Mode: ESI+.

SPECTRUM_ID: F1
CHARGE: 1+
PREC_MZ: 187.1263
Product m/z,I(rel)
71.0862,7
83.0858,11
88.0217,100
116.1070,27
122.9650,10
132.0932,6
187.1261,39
[M+H]+ of C9H18N2S; a weak lead is 3-cyclohexyl-1,1-dimethylthiourea, CN(C)C(=S)NC1CCCCC1 or something close to it. Confidence 0.51. Retention time: 5.8 min.
Peak assignments: 187.1261 C9H19N2S+ precursor; 88.0217 C3H6NS+; 83.0858 C6H11+; 71.0862 C5H11+
Structure candidates for C9H18N2S [M+H]+, most likely first: 3-cyclohexyl-1,1-dimethylthiourea, CN(C)C(=S)NC1CCCCC1 (0.36); none of these (0.64)

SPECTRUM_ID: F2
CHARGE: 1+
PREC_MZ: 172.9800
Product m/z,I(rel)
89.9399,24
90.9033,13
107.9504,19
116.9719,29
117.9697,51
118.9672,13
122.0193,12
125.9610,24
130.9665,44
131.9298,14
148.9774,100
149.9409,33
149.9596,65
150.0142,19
Reads as inorganic or metal-containing ion. Confidence 0.80. Retention time: 11.9 min.

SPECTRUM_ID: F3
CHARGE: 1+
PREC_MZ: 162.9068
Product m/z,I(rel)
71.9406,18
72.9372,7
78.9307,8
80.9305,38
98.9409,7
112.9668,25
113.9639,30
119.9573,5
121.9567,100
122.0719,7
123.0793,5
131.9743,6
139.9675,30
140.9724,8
Reads as inorganic or metal-containing ion. Confidence 0.80. Retention time: 11.9 min.

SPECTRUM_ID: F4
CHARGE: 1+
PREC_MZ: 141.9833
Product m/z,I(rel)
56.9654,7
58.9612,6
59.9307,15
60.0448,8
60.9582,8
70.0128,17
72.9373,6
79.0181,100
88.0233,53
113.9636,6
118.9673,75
Formula: undetermined. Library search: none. Retention time: 6.2 min.

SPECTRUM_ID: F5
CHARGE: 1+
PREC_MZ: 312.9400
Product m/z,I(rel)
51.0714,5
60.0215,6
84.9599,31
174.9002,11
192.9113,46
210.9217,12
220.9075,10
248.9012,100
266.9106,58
Reads as inorganic or metal-containing ion. Confidence 0.80. Retention time: 2.1 min.

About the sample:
MS platform: Q Exactive
Run type: blank
Dataset: ONR Primary - Rat - fecal
Keywords: ONR, Stool, metabolomics, sleep, GNPS
MassIVE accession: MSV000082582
